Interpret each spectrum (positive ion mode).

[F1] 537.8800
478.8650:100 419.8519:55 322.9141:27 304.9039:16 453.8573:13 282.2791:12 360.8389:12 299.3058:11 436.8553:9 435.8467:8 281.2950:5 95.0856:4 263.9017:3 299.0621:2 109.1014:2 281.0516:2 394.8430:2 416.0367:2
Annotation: Likely inorganic or metal-containing ion. Elutes at 4760 s.

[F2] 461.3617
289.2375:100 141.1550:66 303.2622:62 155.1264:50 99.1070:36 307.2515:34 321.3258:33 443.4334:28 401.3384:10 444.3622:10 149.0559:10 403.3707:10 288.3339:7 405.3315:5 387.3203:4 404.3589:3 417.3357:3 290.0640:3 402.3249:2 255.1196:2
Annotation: Ion formula probably C29H49O4+. This spectrum alone may not be enough to confirm it. Some main peaks are unassigned, so the spectrum may be mixed. Elutes at 4775 s.

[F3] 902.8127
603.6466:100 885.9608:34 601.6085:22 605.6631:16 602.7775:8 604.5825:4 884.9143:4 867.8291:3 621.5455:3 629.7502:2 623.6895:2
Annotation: Ion C57H108NO6+, likely [M+NH4]+ of C57H104O6; structure open. Likely class: Glycerolipids. Elutes at 4794 s.
Peak assignments: 603.6466: C42H83O+; 605.6631: C42H85O+

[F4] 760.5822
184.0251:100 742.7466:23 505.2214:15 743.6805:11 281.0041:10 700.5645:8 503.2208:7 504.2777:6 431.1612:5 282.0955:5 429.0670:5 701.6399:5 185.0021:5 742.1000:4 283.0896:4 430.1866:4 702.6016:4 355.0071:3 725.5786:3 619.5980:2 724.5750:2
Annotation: Ion formula probably C42H83NO8P+. Likely class: Glycerophospholipids. Elutes at 4798 s.
Peak assignments: 184.0251: C7H6NO5+; 700.5645: C40H79NO6P+ (loss of C2H4O2)

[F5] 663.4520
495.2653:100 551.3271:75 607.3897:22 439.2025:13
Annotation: [M+H]+ of C42H63O4P, probably Tris(2,4-di-tert-butylphenyl)phosphate, CC(C)(C)c1ccc(OP(=O)(Oc2ccc(C(C)(C)C)cc2C(C)(C)C)Oc2ccc(C(C)(C)C)cc2C(C)(C)C)c(C(C)(C)C)c1. Likely class: Organic phosphoric acids and derivatives. Elutes at 4814 s.
Peak assignments: 439.2025: C26H32O4P+; 495.2653: C30H40O4P+; 551.3271: C34H48O4P+; 607.3897: C38H56O4P+ (loss of C4H8)
Candidates for C42H63O4P [M+H]+, with the chance of each: Tris(2,4-di-tert-butylphenyl)phosphate, CC(C)(C)c1ccc(OP(=O)(Oc2ccc(C(C)(C)C)cc2C(C)(C)C)Oc2ccc(C(C)(C)C)cc2C(C)(C)C)c(C(C)(C)C)c1 (0.80); tris(3,5-ditert-butylphenyl) phosphate, CC(C)(C)c1cc(OP(=O)(Oc2cc(C(C)(C)C)cc(C(C)(C)C)c2)Oc2cc(C(C)(C)C)cc(C(C)(C)C)c2)cc(C(C)(C)C)c1 (0.04); something else (0.16)

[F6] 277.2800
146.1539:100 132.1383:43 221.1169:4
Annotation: No formula scored well. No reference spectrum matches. Elutes at 4818 s.

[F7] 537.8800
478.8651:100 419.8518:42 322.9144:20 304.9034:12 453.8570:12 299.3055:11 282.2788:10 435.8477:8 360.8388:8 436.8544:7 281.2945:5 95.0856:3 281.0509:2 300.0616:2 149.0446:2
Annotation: Likely inorganic or metal-containing ion. Elutes at 4838 s.

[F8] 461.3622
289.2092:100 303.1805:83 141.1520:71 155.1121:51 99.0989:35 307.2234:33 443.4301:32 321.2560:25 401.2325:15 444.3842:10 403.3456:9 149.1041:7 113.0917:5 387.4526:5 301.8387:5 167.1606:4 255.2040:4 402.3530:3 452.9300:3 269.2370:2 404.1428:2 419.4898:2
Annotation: Ion formula probably C29H49O4+. Some main peaks are unassigned, so the spectrum may be mixed. Elutes at 4842 s.

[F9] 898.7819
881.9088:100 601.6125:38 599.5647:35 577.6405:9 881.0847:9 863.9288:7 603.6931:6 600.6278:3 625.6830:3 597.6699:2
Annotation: Composition C57H104NO6+; not identified further. A better scan would help confirm this. Some main peaks are unassigned, so the spectrum may be mixed. Elutes at 4846 s.

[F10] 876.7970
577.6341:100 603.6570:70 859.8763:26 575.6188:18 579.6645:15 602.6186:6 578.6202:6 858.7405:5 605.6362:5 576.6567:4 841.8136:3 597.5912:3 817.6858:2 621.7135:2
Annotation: Composition C55H106NO6+; not identified further. A better scan would help confirm this. Elutes at 4849 s.

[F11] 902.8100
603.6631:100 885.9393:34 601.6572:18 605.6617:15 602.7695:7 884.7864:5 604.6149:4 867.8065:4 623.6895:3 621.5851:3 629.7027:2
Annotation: Composition C57H108NO6+; not identified further. Likely class: Glycerolipids. A better scan would help confirm this. Elutes at 4865 s.
Peak assignments: 605.6617: C42H85O+

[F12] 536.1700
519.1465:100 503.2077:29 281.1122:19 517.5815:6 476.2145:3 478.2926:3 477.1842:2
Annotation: Likely siloxane background ion. A better scan would help confirm this. Elutes at 4865 s.

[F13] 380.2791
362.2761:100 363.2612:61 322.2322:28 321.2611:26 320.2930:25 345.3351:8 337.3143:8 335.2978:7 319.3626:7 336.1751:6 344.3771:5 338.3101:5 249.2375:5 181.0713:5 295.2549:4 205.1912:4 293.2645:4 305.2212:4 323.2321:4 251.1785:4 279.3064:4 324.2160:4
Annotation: Ion formula probably C22H38NO4+. Some main peaks are unassigned, so the spectrum may be mixed. Elutes at 4888 s.

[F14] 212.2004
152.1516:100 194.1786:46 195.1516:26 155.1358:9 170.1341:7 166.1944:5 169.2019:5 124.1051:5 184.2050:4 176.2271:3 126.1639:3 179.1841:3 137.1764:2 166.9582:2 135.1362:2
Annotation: Ion formula probably C13H26NO+. Some main peaks are unassigned, so the spectrum may be mixed. Elutes at 4894 s.

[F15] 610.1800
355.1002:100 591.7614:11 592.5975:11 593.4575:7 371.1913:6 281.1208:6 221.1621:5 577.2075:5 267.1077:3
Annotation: Likely siloxane background ion. A better scan would help confirm this. Elutes at 4898 s.

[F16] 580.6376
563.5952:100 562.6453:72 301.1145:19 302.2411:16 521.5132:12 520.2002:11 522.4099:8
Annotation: Ion formula probably C39H82NO+. Elutes at 4902 s.

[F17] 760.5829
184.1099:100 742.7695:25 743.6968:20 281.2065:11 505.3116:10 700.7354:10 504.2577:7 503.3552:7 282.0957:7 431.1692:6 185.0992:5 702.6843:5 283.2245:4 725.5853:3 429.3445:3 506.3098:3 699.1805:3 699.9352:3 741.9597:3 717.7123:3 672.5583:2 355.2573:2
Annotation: Ion formula probably C42H83NO8P+. Likely class: Glycerophospholipids. Elutes at 4906 s.
Peak assignments: 184.1099: C6H19NO3P+; 283.2245: C17H31O3+

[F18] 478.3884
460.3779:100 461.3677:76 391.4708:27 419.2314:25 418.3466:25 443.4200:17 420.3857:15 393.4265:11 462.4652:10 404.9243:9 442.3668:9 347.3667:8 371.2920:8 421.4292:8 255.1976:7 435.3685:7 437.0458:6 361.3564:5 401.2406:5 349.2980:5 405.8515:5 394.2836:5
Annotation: Ion formula probably C29H52NO4+. Elutes at 4937 s.

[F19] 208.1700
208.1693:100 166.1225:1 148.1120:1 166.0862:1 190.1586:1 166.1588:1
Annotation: Ion formula probably C13H22NO+. Possibly formed in the source. Elutes at 4963 s.
Peak assignments: 148.1120: C10H14N+ (loss of C3H8O); 166.1225: C10H16NO+ (loss of C3H6); 166.1588: C11H20N+ (loss of C2H2O); 190.1586: C13H20N+ (loss of H2O); 208.1693: C13H22NO+ (precursor)

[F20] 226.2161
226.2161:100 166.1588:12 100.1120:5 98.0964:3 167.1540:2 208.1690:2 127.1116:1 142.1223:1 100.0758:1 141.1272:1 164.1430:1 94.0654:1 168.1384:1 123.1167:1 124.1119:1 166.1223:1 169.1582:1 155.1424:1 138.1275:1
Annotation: Ion C14H28NO+, likely [M+H]+ of C14H27NO; structure open. Elutes at 4965 s.
Peak assignments: 94.0654: C6H8N+; 98.0964: C6H12N+; 100.0758: C5H10NO+; 100.1120: C6H14N+; 123.1167: C9H15+; 124.1119: C8H14N+; 127.1116: C8H15O+ (loss of C6H13N); 138.1275: C9H16N+ (loss of C5H12O); 141.1272: C9H17O+ (loss of C5H11N); 142.1223: C8H16NO+ (loss of C6H12); 155.1424: C10H19O+ (loss of C4H9N); 164.1430: C11H18N+ (loss of C3H10O); 166.1588: C11H20N+ (loss of C3H8O); 168.1384: C10H18NO+ (loss of C4H10); 226.2161: C14H28NO+ (precursor)

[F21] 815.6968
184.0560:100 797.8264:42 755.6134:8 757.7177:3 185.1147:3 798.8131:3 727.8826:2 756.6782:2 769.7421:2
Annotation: Ion formula probably C47H96N2O6P+. A better scan would help confirm this. Some main peaks are unassigned, so the spectrum may be mixed. Elutes at 4992 s.

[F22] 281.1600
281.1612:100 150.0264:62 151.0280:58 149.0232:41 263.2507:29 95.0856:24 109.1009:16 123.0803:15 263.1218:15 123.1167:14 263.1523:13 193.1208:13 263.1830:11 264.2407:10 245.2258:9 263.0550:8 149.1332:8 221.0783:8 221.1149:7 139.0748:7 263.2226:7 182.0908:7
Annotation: Fragments with one fitting formula: 109.1009 C8H13+. No formula scored well. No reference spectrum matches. Elutes at 4994 s.

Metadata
Source: Mus musculus; MERS coronavirus
Acquired on: LTQ Orbitrap Velos
Study design: Lipidomics of lungs from hDPP4 transgenic mice infected with mouse-adapted icMERS-CoV at two doses, compared with mock-infected controls, sampled on days 2, 4 and 7. The study is part of a multi-omics compendium of host responses to viral infection.
Dose: 5x10^6 pfu
Time: day 4
Treatment: icMERS-CoV MA1 infection, 5x10^6 pfu
Material: lung
Method: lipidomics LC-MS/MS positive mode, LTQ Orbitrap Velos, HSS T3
Strain: C57BL/6J-hDPP4
Dataset: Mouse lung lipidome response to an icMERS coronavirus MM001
